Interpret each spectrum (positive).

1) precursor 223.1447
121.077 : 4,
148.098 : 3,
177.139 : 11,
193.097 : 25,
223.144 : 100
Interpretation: Tentative composition C12H19N2O2+. Retention time: 1.3 min.
Fragment ions: 121.077 C7H9N2+; 177.139 C11H17N2+ (loss of CH2O2); 193.097 C10H13N2O2+ (loss of C2H6); 223.144 C12H19N2O2+ (precursor)

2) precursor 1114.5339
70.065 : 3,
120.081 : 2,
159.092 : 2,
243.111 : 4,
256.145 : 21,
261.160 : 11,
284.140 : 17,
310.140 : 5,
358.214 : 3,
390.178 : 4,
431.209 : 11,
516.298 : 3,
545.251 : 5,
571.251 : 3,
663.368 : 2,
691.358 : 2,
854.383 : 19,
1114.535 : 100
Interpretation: By mass alone: 120.081 C8H10N+, 70.065 C4H8N+. Retention time: 8.6 min.

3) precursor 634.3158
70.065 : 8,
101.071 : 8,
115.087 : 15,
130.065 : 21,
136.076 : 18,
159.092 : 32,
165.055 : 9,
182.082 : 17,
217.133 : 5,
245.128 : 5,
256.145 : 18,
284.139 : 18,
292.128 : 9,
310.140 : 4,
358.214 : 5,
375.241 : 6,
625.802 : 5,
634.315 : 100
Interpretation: By mass alone: 115.087 C5H11N2O+, 101.071 C4H9N2O+, 70.065 C4H8N+. Possible markers: 70.065 (proline immonium). Retention time: 8.0 min.

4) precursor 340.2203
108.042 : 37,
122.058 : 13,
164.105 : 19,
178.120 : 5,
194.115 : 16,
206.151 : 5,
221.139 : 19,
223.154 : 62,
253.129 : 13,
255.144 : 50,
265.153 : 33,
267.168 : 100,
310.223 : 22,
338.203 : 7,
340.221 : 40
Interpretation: Formula candidates: C17H30N3O4+, score 0.10. Retention time: 7.1 min.

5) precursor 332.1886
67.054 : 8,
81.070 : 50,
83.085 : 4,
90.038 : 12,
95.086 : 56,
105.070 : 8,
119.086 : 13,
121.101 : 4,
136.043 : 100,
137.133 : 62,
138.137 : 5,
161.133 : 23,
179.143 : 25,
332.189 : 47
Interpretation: Formula candidates: C16H30NO4S+, score 0.47. Retention time: 7.7 min.

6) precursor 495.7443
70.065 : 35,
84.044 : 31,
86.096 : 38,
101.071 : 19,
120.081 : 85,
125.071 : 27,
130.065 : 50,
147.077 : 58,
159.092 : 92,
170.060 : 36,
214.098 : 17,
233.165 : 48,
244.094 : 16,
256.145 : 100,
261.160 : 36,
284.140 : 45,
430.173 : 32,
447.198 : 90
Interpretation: By mass alone: 101.071 C4H9N2O+, 86.096 C5H12N+, 70.065 C4H8N+. Possible markers: 86.096 (leucine or isoleucine immonium), 70.065 (proline immonium). Retention time: 8.3 min.

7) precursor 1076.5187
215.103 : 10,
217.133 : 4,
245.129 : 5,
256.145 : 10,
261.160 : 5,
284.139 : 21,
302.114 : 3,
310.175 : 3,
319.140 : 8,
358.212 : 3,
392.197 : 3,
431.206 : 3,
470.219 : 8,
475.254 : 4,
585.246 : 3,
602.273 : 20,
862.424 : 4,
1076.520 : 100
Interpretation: Ion C55H70N11O12+, likely [M+H]+ of C55H69N11O12; structure open. Retention time: 8.9 min.
Fragment ions: 217.133 C13H17N2O+; 245.129 C14H17N2O2+; 1076.520 C55H70N11O12+ (precursor)

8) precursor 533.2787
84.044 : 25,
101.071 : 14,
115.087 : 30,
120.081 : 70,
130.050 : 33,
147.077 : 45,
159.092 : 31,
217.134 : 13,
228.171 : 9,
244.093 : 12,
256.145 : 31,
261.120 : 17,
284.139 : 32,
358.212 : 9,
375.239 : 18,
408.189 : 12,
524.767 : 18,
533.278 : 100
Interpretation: By mass alone: 115.087 C5H11N2O+, 101.071 C4H9N2O+. Retention time: 8.1 min.

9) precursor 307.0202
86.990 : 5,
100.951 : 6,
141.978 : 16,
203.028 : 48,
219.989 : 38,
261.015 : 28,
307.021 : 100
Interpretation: [M+H]+ of C13H10N2O3S2; best candidate, uncertain: O=C(O)C1CSC(c2csc(-c3ccccc3O)n2)=N1. Retention time: 8.0 min.
Fragment ions: 86.990 C3H3OS+; 100.951 C3HS2+; 141.978 C5H4NS2+; 203.028 C10H7N2OS+; 219.989 C10H6NOS2+ (loss of C3H5NO2); 261.015 C12H9N2OS2+ (loss of CH2O2); 307.021 C13H11N2O3S2+ (precursor)
Chance of each structure for C13H10N2O3S2 [M+H]+: O=C(O)C1CSC(c2csc(-c3ccccc3O)n2)=N1: 53%; C=COc1ccc2nc(C3=NC(C(=O)O)CS3)sc2c1: 6%; O=C(O)C1CSC(C=Cc2nc3ccc(O)cc3s2)=N1: 3%; not listed: 38%

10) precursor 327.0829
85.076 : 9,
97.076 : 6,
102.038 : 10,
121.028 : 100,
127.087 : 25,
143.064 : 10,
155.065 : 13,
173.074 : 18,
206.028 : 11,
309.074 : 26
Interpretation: Precursor loses H2O to 309.074. By mass alone: 85.076 C4H9N2+. Formula candidates: C14H19N2O3S2+, score 0.26. Retention time: 6.7 min.

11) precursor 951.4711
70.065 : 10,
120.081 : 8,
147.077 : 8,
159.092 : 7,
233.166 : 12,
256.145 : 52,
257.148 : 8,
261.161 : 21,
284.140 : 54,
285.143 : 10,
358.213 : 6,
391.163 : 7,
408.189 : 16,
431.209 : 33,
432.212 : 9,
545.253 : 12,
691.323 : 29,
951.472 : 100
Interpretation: Tentative composition C49H63N10O10+. Retention time: 8.4 min.
Fragment ions: 70.065 C4H8N+; 120.081 C8H10N+; 147.077 C5H11N2O3+; 159.092 C10H11N2+; 233.166 C14H21N2O+; 951.472 C49H63N10O10+ (precursor)

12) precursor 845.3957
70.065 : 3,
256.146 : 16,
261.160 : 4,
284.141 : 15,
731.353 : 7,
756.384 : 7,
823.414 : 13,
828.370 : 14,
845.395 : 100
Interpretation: Tentatively CCC(C)C(NC(=O)C(N)Cc1c[nH]c2ccccc12)C(=O)NC(Cc1ccccc1)C(=O)NC(CC(N)=O)C(=O)N1CCCC1C(=O)NC(Cc1ccccc1)C(=O)O or a related isomer (C44H54N8O8, [M+Na]+). Another ion of the same compound would help confirm this. Retention time: 8.6 min.
Fragment ions: 70.065 C4H8N+; 256.146 C15H18N3O+; 828.370 C44H51N7NaO8+ (loss of NH3); 845.395 C44H54N8NaO8+ (precursor)

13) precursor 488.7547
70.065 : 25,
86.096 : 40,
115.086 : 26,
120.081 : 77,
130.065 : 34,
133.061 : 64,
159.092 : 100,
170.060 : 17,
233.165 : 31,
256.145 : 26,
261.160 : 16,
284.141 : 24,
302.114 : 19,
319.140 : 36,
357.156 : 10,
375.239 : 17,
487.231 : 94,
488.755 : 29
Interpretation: By mass alone: 115.086 C5H11N2O+, 86.096 C5H12N+, 70.065 C4H8N+. Possible markers: 86.096 (leucine or isoleucine immonium), 70.065 (proline immonium). Retention time: 8.4 min.

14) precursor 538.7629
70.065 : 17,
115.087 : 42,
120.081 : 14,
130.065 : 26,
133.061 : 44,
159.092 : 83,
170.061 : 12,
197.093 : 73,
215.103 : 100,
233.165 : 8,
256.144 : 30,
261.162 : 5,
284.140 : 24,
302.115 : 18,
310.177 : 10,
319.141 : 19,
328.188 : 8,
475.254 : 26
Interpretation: By mass alone: 115.087 C5H11N2O+, 70.065 C4H8N+. Possible markers: 70.065 (proline immonium). Retention time: 9.0 min.

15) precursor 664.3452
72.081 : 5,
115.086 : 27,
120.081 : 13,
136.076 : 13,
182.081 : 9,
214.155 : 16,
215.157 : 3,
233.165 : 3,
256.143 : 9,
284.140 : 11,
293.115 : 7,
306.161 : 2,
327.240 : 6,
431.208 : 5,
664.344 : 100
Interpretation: By mass alone: 115.086 C5H11N2O+, 72.081 C4H10N+. Retention time: 9.2 min.

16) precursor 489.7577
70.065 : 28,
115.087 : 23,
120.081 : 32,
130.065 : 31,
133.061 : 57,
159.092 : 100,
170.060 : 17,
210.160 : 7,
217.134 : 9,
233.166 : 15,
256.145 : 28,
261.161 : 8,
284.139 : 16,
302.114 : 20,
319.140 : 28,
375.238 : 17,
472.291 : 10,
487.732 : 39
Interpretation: By mass alone: 115.087 C5H11N2O+, 70.065 C4H8N+. Possible markers: 70.065 (proline immonium). Retention time: 8.4 min.

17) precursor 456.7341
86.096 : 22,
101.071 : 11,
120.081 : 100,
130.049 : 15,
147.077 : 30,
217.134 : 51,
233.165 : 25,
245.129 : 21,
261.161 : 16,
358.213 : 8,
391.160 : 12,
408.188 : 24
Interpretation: By mass alone: 101.071 C4H9N2O+, 86.096 C5H12N+. Possible markers: 86.096 (leucine or isoleucine immonium). Retention time: 8.6 min.

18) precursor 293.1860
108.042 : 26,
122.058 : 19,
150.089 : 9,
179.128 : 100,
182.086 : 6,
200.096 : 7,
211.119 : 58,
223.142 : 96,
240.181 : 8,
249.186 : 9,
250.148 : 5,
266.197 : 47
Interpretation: Formula candidates: C16H25N2O3+, score 0.46. Retention time: 9.3 min.

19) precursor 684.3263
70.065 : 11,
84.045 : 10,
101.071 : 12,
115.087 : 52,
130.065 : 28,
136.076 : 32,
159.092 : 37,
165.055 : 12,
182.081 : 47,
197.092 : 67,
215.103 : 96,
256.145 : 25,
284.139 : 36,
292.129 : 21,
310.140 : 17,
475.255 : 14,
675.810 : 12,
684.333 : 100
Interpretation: By mass alone: 115.087 C5H11N2O+, 101.071 C4H9N2O+, 70.065 C4H8N+. Retention time: 8.9 min.

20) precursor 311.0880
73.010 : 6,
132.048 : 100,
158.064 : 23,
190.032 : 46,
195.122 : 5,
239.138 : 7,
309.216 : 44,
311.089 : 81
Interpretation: Ion C14H19N2O2S2+, likely [M+H]+ of C14H18N2O2S2; structure open. Likely class: Phenols. Retention time: 6.6 min.
Fragment ions: 73.010 C3H5S+; 132.048 C5H10NOS+; 158.064 C7H12NOS+; 190.032 C10H8NOS+; 311.089 C14H19N2O2S2+ (precursor)
Chance of each structure for C14H18N2O2S2 [M+H]+: CN1C(CO)CSC1C1CSC(c2ccccc2O)=N1 (in silico): 13%; CC(O)C1CSC(C2CSC(c3ccccc3O)=N2)N1 (in silico): 5%; not listed: 82%

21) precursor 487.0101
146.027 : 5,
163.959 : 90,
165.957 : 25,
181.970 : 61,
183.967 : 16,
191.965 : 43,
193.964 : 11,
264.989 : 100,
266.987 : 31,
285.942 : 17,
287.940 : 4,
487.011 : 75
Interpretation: Reads as inorganic or metal-containing ion. Retention time: 7.2 min.

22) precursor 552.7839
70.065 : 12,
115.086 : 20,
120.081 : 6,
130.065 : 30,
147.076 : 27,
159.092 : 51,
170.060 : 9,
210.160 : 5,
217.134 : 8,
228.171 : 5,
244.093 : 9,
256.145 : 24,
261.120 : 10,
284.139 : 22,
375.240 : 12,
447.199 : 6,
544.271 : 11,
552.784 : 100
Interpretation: By mass alone: 115.086 C5H11N2O+, 70.065 C4H8N+. Possible markers: 70.065 (proline immonium). Retention time: 8.0 min.

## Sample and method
Sample origin: Burkholderia cenocepacia
Instrument: impact II
Sample: extract: C18 solid-phase extraction; dose: 30 uM; time: 48 h; strain: K56-2; medium: SCFM2
Dataset: Burkholderia trimethoprim SCFM2vsLB
MassIVE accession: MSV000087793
